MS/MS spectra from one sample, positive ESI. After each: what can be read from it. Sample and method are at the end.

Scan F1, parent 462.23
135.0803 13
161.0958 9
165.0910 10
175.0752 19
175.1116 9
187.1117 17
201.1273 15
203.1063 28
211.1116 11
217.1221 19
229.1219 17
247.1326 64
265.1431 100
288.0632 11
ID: No confident formula. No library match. Eluted at 0.8 min.

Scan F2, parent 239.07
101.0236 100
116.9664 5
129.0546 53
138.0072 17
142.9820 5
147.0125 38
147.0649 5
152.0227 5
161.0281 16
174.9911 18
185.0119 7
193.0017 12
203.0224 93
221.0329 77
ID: Low-mass fragments fit 129.0546 C6H9O3+, 101.0236 C4H5O3+. No confident formula. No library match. Eluted at 0.7 min.

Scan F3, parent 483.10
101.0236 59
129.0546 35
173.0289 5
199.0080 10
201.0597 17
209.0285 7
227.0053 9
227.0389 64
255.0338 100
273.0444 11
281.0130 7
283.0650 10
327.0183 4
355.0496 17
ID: Low-mass fragments fit 129.0546 C6H9O3+, 101.0236 C4H5O3+. No confident formula. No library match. Eluted at 0.8 min.

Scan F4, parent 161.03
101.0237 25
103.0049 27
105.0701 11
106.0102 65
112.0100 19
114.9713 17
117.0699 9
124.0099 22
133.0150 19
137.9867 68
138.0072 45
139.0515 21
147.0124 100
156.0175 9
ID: No confident formula. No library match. Eluted at 0.7 min.

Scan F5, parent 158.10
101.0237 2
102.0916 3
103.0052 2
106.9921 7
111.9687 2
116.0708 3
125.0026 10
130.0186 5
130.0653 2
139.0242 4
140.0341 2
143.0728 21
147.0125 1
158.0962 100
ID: No confident formula. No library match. Eluted at 0.7 min.

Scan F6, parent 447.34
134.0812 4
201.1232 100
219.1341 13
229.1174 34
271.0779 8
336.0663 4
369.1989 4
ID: No confident formula. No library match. Eluted at 0.8 min.

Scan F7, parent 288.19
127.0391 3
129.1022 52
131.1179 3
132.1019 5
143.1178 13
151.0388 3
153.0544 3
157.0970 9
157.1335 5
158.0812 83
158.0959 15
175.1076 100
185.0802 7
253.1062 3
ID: Low-mass fragments fit 158.0812 C7H12NO3+. No confident formula. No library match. Eluted at 1.0 min.

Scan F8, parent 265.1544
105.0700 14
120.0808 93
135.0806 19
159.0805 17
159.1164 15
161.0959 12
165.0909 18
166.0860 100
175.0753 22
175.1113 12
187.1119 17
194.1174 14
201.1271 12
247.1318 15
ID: Low-mass fragments fit 159.1164 C12H15+, 135.0806 C9H11O+, 120.0808 C8H10N+, 105.0700 C8H9+. No confident formula. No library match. Eluted at 0.9 min.

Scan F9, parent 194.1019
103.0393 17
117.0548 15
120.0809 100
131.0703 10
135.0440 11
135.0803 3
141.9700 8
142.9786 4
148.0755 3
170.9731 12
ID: Low-mass fragments fit 131.0703 C6H11O3+, 117.0548 C5H9O3+, 103.0393 C4H7O3+. No confident formula. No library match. Eluted at 0.9 min.

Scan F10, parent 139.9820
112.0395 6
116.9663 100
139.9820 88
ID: Reads as inorganic or metal-containing ion. Eluted at 1.0 min.

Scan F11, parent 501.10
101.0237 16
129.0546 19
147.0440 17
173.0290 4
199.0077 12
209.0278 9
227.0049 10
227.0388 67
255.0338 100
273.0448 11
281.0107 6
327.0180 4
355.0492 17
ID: Low-mass fragments fit 129.0546 C6H9O3+, 101.0237 C4H5O3+. No confident formula. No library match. Eluted at 0.8 min.

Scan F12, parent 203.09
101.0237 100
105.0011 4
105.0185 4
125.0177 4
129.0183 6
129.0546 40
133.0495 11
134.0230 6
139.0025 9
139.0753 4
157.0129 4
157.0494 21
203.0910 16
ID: Low-mass fragments fit 129.0546 C6H9O3+, 101.0237 C4H5O3+. No confident formula. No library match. Eluted at 0.8 min.

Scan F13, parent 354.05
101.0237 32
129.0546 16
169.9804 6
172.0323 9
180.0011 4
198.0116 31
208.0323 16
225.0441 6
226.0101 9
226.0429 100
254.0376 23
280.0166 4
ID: Low-mass fragments fit 129.0546 C6H9O3+, 101.0237 C4H5O3+. No confident formula. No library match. Eluted at 0.8 min.

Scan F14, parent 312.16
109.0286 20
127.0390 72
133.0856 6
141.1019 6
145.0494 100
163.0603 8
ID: Low-mass fragments fit 127.0390 C6H7O3+, 109.0286 C6H5O2+. No confident formula. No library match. Eluted at 0.8 min.

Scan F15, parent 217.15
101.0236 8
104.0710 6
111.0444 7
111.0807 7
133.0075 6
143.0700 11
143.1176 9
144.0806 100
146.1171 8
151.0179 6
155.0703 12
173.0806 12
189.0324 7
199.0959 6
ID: No confident formula. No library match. Eluted at 0.7 min.

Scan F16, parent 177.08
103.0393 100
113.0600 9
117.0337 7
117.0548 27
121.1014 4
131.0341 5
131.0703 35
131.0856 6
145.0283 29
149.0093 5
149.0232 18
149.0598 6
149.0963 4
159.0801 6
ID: Low-mass fragments fit 131.0856 C10H11+. No confident formula. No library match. Eluted at 0.8 min.

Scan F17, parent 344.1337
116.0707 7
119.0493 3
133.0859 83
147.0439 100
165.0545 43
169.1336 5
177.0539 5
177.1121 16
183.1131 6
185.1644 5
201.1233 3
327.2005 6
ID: Low-mass fragments fit 169.1336 C9H17N2O+, 116.0707 C5H10NO2+. No confident formula. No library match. Eluted at 0.9 min.

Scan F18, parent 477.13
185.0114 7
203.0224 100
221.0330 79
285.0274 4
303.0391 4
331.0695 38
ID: No confident formula. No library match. Eluted at 0.8 min.

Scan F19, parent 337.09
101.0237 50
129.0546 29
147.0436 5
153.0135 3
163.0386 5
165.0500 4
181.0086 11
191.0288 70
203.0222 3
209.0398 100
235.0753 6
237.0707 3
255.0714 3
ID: Low-mass fragments fit 129.0546 C6H9O3+, 101.0237 C4H5O3+. No confident formula. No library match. Eluted at 0.8 min.

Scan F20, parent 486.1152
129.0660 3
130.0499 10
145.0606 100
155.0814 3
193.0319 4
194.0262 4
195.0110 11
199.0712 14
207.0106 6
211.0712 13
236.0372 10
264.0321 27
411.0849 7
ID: Low-mass fragments fit 145.0606 C5H9N2O3+, 130.0499 C5H8NO3+. No confident formula. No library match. Eluted at 0.9 min.

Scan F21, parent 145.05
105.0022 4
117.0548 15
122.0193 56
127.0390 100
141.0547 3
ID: Low-mass fragments fit 127.0390 C6H7O3+, 117.0548 C5H9O3+. No confident formula. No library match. Eluted at 0.9 min.

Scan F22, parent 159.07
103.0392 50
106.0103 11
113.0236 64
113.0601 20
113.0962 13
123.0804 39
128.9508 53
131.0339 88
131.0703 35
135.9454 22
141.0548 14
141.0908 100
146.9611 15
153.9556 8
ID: Low-mass fragments fit 113.0962 C7H13O+. No confident formula. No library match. Eluted at 0.7 min.

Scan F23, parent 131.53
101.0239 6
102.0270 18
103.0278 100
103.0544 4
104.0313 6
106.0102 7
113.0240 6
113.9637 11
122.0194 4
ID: No confident formula. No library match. Eluted at 0.8 min.

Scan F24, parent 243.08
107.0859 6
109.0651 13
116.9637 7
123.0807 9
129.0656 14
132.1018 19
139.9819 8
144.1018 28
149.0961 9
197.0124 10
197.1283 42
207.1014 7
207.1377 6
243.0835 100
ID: Low-mass fragments fit 149.0961 C10H13O+, 129.0656 C5H9N2O2+, 123.0807 C8H11O+, 109.0651 C7H9O+, 107.0859 C8H11+. No confident formula. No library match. Eluted at 0.9 min.

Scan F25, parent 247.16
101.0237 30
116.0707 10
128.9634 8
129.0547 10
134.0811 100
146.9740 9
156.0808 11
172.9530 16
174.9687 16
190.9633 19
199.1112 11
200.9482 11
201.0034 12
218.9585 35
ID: No confident formula. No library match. Eluted at 0.8 min.

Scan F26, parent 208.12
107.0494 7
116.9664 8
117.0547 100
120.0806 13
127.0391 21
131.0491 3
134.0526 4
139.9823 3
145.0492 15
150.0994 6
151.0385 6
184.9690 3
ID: Low-mass fragments fit 117.0547 C5H9O3+. No confident formula. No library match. Eluted at 1.0 min.

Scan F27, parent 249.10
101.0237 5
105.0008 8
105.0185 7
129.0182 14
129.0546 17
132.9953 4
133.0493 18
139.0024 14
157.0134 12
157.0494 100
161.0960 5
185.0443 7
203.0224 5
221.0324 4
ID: Low-mass fragments fit 129.0546 C6H9O3+. No confident formula. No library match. Eluted at 0.8 min.

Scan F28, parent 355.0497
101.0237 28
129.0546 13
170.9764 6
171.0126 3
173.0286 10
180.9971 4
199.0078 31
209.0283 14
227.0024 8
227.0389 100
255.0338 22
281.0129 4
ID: Low-mass fragments fit 129.0546 C6H9O3+, 101.0237 C4H5O3+. No confident formula. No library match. Eluted at 0.7 min.

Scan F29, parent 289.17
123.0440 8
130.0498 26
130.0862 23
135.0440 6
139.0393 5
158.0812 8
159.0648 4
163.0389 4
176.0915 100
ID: No confident formula. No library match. Eluted at 0.7 min.

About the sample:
Listed for the study as a whole: Homo sapiens, Felis catus
MS platform: qExactive
Extract: 70% methanol swab extract
Method: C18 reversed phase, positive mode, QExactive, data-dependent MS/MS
Dataset: Fermentation Festival Samples GNPS
Keywords: Fermentation
MassIVE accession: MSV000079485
